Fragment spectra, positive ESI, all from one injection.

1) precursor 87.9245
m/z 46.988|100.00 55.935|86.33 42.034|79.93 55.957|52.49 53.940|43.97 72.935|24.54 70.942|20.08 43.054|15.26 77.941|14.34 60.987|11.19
Reads as inorganic or metal-containing ion. Estimated probability 0.80.

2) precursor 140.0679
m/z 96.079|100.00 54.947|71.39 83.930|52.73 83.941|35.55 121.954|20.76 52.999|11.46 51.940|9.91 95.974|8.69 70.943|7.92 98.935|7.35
Ion formula probably C5H11NNaO2+. The call may need more than this one scan. Much of the strong signal is not assigned to this ion.

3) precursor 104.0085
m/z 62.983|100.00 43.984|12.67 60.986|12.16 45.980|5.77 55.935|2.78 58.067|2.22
Reads as inorganic or metal-containing ion. Estimated probability 0.80.

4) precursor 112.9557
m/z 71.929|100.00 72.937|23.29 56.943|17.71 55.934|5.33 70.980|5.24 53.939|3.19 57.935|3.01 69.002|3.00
Reads as inorganic or metal-containing ion. Estimated probability 0.80.

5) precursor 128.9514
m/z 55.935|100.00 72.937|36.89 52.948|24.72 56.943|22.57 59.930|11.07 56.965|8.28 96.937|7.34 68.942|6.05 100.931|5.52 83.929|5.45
Reads as inorganic or metal-containing ion. Estimated probability 0.80.

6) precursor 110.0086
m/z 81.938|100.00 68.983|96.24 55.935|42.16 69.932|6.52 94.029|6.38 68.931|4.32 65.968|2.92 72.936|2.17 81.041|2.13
Reads as inorganic or metal-containing ion. Estimated probability 0.80.

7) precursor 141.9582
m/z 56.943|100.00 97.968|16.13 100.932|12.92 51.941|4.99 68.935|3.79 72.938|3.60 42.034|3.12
Reads as inorganic or metal-containing ion. Estimated probability 0.80.

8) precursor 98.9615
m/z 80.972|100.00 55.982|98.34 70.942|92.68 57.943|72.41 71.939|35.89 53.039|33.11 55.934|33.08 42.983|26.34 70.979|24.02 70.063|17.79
Reads as inorganic or metal-containing ion. Estimated probability 0.80.

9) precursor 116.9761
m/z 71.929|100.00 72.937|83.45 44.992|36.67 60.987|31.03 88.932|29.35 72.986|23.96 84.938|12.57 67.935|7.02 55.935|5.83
Reads as inorganic or metal-containing ion. Estimated probability 0.80.

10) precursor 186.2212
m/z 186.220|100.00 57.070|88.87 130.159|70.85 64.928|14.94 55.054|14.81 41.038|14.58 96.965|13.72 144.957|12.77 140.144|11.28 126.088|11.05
Ion formula probably C12H28N+. The call may need more than this one scan. Estimated probability 0.84.
Fragment ions: 186.220: C12H28N+ (precursor) | 130.159: C8H20N+ (C4H8 lost) | 57.070: C4H9+ | 55.054: C4H7+ | 41.038: C3H5+

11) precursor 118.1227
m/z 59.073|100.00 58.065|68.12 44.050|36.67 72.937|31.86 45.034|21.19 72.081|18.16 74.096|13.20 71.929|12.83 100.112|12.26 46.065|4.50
[M+H]+ of C6H15NO, probably N,N-Diethylethanolamine, CCN(CC)CCO. Estimated probability 0.84.
Fragment ions: 100.112: C6H14N+ (H2O lost) | 74.096: C4H12N+ (C2H4O lost) | 72.081: C4H10N+ (C2H6O lost) | 58.065: C3H8N+ (C3H8O lost) | 46.065: C2H8N+ (C4H8O lost) | 45.034: C2H5O+ (C4H11N lost) | 44.050: C2H6N+ (C4H10O lost)
Possible structures for C6H15NO [M+H]+ (probability): N,N-Diethylethanolamine, CCN(CC)CCO 0.84 | not listed 0.16

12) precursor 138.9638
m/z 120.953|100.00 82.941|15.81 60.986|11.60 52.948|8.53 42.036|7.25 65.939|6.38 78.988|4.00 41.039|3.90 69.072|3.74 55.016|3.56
Reads as inorganic or metal-containing ion. Estimated probability 0.80.

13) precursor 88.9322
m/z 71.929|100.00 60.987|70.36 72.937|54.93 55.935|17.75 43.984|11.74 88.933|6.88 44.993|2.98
Reads as inorganic or metal-containing ion. Estimated probability 0.80.

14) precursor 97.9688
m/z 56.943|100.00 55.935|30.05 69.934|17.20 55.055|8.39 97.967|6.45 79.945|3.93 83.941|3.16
Reads as inorganic or metal-containing ion. Estimated probability 0.80.

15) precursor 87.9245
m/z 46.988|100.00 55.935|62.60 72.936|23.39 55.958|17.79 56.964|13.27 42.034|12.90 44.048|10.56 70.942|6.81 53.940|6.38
Reads as inorganic or metal-containing ion. Estimated probability 0.80.

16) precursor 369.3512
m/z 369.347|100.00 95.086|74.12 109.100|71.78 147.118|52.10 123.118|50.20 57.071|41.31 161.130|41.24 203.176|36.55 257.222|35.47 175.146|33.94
Fragments with one fitting formula: 95.086 C7H11+.

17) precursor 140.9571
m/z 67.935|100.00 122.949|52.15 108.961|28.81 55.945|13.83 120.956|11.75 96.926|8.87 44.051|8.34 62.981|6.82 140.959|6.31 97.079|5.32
Reads as inorganic or metal-containing ion. Estimated probability 0.80.

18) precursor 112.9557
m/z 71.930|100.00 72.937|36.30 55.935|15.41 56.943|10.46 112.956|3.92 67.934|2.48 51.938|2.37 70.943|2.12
Reads as inorganic or metal-containing ion. Estimated probability 0.80.

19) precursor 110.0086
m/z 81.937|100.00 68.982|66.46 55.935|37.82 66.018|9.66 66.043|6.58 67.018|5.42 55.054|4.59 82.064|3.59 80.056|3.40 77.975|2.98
Reads as inorganic or metal-containing ion. Estimated probability 0.80.

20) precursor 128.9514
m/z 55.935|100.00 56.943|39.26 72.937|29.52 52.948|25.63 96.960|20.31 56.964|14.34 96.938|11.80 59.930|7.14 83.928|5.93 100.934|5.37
Reads as inorganic or metal-containing ion. Estimated probability 0.80.

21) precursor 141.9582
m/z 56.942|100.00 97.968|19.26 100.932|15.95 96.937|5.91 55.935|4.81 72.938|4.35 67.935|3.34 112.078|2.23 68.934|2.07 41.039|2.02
Reads as inorganic or metal-containing ion. Estimated probability 0.80.

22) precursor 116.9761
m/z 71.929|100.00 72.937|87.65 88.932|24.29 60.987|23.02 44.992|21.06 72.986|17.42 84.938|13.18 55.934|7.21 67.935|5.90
Reads as inorganic or metal-containing ion. Estimated probability 0.80.

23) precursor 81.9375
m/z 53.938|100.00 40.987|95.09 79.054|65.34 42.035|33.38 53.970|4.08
Reads as inorganic or metal-containing ion. Estimated probability 0.65.

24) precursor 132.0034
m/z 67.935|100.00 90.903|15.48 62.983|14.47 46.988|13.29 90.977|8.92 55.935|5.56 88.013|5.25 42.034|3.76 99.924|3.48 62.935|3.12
Reads as inorganic or metal-containing ion. Estimated probability 0.80.

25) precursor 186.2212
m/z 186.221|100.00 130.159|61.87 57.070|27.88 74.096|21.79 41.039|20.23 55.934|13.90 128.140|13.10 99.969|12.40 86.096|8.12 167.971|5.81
Losses from the precursor: C4H8 to 130.159. Ranked ion formulas (unconfirmed): C12H28N+, score 0.66. Top candidate: [M+H]+ of C12H27N. If C12H28N+: fragments: 130.159 C8H20N+, 86.096 C5H12N+, 74.096 C4H12N+, 57.070 C4H9+, 41.039 C3H5+.

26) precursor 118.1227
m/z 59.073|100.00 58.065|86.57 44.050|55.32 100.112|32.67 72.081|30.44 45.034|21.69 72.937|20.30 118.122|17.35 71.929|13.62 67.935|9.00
[M+H]+ of C6H15NO, probably N,N-Diethylethanolamine, CCN(CC)CCO. Estimated probability 0.79.
Fragment ions: 118.122: C6H16NO+ (precursor) | 100.112: C6H14N+ (H2O lost) | 72.081: C4H10N+ (C2H6O lost) | 58.065: C3H8N+ (C3H8O lost) | 45.034: C2H5O+ (C4H11N lost) | 44.050: C2H6N+ (C4H10O lost)
Possible structures for C6H15NO [M+H]+ (probability): N,N-Diethylethanolamine, CCN(CC)CCO 0.79 | not listed 0.21

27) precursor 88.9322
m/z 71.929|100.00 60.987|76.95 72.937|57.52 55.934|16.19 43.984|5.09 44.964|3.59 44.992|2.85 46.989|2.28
Reads as inorganic or metal-containing ion. Estimated probability 0.80.

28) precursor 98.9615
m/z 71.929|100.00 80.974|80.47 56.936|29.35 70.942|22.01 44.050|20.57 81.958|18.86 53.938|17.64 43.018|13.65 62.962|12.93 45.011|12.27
Reads as inorganic or metal-containing ion. Estimated probability 0.65.

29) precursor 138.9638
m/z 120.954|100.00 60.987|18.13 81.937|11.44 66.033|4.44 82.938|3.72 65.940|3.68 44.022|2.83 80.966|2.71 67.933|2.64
Reads as inorganic or metal-containing ion. Estimated probability 0.80.

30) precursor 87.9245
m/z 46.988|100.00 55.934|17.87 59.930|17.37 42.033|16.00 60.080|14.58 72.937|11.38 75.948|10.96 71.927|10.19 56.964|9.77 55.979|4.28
Reads as inorganic or metal-containing ion. Estimated probability 0.80.

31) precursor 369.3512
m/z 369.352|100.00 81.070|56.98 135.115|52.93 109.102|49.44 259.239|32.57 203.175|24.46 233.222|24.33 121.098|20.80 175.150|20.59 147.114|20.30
Ion formula C27H45+; adduct and structure open.

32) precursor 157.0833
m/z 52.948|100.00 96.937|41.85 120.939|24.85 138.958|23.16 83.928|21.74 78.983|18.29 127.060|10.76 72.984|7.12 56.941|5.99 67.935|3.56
Reads as inorganic or metal-containing ion. Estimated probability 0.80.

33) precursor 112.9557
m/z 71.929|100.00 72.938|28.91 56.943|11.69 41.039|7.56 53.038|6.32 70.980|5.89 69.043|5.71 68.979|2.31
Reads as inorganic or metal-containing ion. Estimated probability 0.80.

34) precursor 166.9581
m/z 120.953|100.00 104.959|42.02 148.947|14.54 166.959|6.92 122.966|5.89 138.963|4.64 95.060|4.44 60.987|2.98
Reads as inorganic or metal-containing ion. Estimated probability 0.80.

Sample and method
Sample origin: Homo sapiens
Mass spectrometer: 6545 Q-TOF LC/MS
Study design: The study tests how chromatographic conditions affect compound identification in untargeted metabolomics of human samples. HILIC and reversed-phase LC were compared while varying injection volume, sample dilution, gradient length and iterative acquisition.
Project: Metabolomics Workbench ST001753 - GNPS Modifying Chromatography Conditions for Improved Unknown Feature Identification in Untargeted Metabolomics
